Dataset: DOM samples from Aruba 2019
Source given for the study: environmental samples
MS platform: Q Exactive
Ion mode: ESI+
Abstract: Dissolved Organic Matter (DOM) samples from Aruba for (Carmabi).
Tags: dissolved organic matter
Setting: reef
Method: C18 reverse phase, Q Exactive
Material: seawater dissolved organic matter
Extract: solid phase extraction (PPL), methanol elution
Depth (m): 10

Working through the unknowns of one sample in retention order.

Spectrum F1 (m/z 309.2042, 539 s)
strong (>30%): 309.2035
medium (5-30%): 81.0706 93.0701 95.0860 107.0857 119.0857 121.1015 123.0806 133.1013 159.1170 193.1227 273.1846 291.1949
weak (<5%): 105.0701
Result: Precursor loses H2O to 291.1949, 2 H2O to 273.1846. Low-mass fragments fit 133.1013 C10H13+, 107.0857 C8H11+, 105.0701 C8H9+, 95.0860 C7H11+, 93.0701 C7H9+. Formula: undetermined. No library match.

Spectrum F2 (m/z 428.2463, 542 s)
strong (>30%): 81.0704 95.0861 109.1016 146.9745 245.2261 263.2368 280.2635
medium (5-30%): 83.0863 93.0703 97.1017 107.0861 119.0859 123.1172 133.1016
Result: Formula candidates: C22H38NO5S+ (96% of fragment height). Assuming C22H38NO5S+: fragments: 280.2635 C18H34NO+, 263.2368 C18H31O+, 245.2261 C18H29+, 146.9745 C4H3O4S+, 133.1016 C10H13+, 123.1172 C9H15+, 119.0859 C9H11+, 109.1016 C8H13+, 107.0861 C8H11+, 97.1017 C7H13+, 95.0861 C7H11+, 93.0703 C7H9+, 83.0863 C6H11+, 81.0704 C6H9+. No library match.

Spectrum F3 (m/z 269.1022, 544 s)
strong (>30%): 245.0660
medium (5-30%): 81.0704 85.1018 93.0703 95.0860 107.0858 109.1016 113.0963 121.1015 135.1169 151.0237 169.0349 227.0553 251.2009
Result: Likely metal adduct ion. (p = 0.60)

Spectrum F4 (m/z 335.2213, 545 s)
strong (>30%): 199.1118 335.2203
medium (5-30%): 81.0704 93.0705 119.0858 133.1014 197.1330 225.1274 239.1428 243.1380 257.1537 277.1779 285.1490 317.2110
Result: Composition C20H31O4+; not identified further. (p = 1.00).
Peak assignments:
- 335.2203: C20H31O4+ (precursor)
- 317.2110: C20H29O3+ loss of H2O
- 257.1537: C17H21O2+ loss of C3H10O2
- 239.1428: C17H19O+ loss of C3H12O3
- 133.1014: C10H13+
- 119.0858: C9H11+
- 93.0705: C7H9+
- 81.0704: C6H9+

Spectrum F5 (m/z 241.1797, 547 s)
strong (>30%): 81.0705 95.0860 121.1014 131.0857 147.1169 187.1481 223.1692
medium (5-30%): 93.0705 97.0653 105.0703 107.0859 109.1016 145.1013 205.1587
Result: A weak lead: FA 14:2;O, C14H24O3, [M+H]+. (p = 0.51).
Peak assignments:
- 223.1692: C14H23O2+ loss of H2O
- 205.1587: C14H21O+ loss of 2 H2O
- 187.1481: C14H19+ loss of 3 H2O
- 147.1169: C11H15+ loss of C3H10O3
- 145.1013: C11H13+ loss of C3H12O3
- 131.0857: C10H11+
- 121.1014: C9H13+
- 109.1016: C8H13+
- 107.0859: C8H11+
- 105.0703: C8H9+
- 97.0653: C6H9O+
- 95.0860: C7H11+
- 93.0705: C7H9+
- 81.0705: C6H9+

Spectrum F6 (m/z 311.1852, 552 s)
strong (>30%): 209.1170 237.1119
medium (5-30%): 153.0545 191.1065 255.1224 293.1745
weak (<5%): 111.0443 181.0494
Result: Ion formula probably C17H27O5+. May be an in-source fragment. (p = 0.83).
Peak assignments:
- 293.1745: C17H25O4+ loss of H2O
- 255.1224: C13H19O5+ loss of C4H8
- 237.1119: C13H17O4+ loss of C4H10O
- 209.1170: C12H17O3+
- 191.1065: C12H15O2+
- 181.0494: C9H9O4+
- 153.0545: C8H9O3+
- 111.0443: C6H7O2+

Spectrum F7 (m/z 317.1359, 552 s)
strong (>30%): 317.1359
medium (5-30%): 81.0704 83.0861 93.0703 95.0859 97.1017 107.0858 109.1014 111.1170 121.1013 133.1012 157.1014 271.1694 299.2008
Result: Ion C16H22NaO5+, likely [M+Na]+ of C16H22O5; structure open. This scan alone may not settle the call. (p = 0.87).
Peak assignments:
- 317.1359: C16H22NaO5+ (precursor)
- 157.1014: C12H13+
- 133.1012: C10H13+
- 121.1013: C9H13+
- 111.1170: C8H15+
- 109.1014: C8H13+
- 107.0858: C8H11+
- 97.1017: C7H13+
- 95.0859: C7H11+
- 93.0703: C7H9+
- 83.0861: C6H11+
- 81.0704: C6H9+

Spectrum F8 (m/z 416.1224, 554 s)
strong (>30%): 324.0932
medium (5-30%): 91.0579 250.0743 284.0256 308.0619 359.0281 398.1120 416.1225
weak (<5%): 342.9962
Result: Precursor loses H2O to 398.1120. Formula candidates: C18H27ClN3O2S2+ (70% of fragment height). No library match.

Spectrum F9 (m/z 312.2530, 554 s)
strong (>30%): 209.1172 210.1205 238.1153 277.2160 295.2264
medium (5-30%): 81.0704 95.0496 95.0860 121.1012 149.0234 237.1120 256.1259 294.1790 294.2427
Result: Composition C18H34NO3+; not identified further. Some main peaks are unassigned, so the spectrum may be mixed.

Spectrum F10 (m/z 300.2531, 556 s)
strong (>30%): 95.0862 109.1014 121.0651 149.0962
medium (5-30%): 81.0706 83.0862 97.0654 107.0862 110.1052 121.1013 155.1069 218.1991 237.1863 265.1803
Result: Ion C17H34NO3+, likely [M+NH4]+ of C17H30O3; structure open. (p = 0.80).
Peak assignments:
- 155.1069: C9H15O2+
- 149.0962: C10H13O+
- 121.1013: C9H13+
- 121.0651: C8H9O+
- 109.1014: C8H13+
- 107.0862: C8H11+
- 97.0654: C6H9O+
- 95.0862: C7H11+
- 83.0862: C6H11+
- 81.0706: C6H9+

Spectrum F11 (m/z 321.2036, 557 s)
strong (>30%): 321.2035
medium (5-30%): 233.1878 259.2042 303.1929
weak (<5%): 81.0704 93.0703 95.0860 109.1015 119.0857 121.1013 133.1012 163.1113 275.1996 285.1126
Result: Ion formula probably C17H30NaO4+. (p = 0.57).
Peak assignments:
- 321.2035: C17H30NaO4+ (precursor)
- 303.1929: C17H28NaO3+ loss of H2O
- 275.1996: C16H28NaO2+ loss of CH2O2
- 259.2042: C16H28NaO+ loss of CH2O3
- 233.1878: C14H26NaO+ loss of C3H4O3
- 163.1113: C11H15O+
- 133.1012: C10H13+
- 121.1013: C9H13+
- 119.0857: C9H11+
- 109.1015: C8H13+
- 95.0860: C7H11+
- 93.0703: C7H9+
- 81.0704: C6H9+

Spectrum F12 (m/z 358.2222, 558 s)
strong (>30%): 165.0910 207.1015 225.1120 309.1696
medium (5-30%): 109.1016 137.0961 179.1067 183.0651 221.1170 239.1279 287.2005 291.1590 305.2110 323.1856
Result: Ion C18H32NO6+, likely [M+NH4]+ of C18H28O6; structure open. (p = 0.81).
Peak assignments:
- 323.1856: C18H27O5+ loss of H2O + NH3
- 309.1696: C17H25O5+ loss of CH7NO
- 291.1590: C17H23O4+ loss of CH9NO2
- 239.1279: C13H19O4+
- 225.1120: C12H17O4+
- 183.0651: C9H11O4+
- 179.1067: C11H15O2+
- 165.0910: C10H13O2+
- 137.0961: C9H13O+
- 109.1016: C8H13+

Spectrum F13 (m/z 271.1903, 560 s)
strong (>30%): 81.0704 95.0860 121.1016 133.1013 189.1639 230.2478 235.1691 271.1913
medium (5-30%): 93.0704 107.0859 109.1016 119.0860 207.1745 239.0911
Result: Ion C15H27O4+, likely [M+H]+ of C15H26O4; structure open. Class: Fatty Acyls. (p = 0.85).
Peak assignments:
- 271.1913: C15H27O4+ (precursor)
- 235.1691: C15H23O2+ loss of 2 H2O
- 207.1745: C14H23O+ loss of CH2O2 + H2O
- 189.1639: C14H21+ loss of CH6O4
- 133.1013: C10H13+
- 121.1016: C9H13+
- 119.0860: C9H11+
- 109.1016: C8H13+
- 107.0859: C8H11+
- 95.0860: C7H11+
- 93.0704: C7H9+
- 81.0704: C6H9+

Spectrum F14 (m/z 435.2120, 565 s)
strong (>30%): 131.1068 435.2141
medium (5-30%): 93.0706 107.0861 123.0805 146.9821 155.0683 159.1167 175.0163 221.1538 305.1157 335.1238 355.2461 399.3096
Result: Ion C18H37NaO8P+, likely [M+Na]+ of C18H37O8P; structure open. Class: Organic phosphoric acids and derivatives. This ion alone may not settle the call. (p = 0.86).
Peak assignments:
- 435.2141: C18H37NaO8P+ (precursor)
- 355.2461: C18H36NaO5+ loss of HPO3
- 335.1238: C12H25NaO7P+
- 221.1538: C14H21O2+
- 159.1167: C12H15+
- 155.0683: C6H12NaO3+
- 146.9821: C2H5NaO4P+
- 131.1068: C7H15O2+
- 123.0805: C8H11O+
- 107.0861: C8H11+
- 93.0706: C7H9+

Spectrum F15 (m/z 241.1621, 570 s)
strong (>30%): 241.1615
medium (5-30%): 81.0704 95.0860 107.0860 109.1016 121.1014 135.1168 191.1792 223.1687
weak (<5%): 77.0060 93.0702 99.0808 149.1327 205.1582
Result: Ion C14H25OS+, likely [M+H]+ of C14H24OS; structure open. (p = 0.84).
Peak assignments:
- 241.1615: C14H25OS+ (precursor)
- 205.1582: C14H21O+ loss of H4S
- 191.1792: C14H23+ loss of H2OS
- 149.1327: C11H17+ loss of C3H8OS
- 135.1168: C10H15+
- 121.1014: C9H13+
- 109.1016: C8H13+
- 107.0860: C8H11+
- 99.0808: C6H11O+
- 95.0860: C7H11+
- 93.0702: C7H9+
- 81.0704: C6H9+
- 77.0060: C2H5OS+
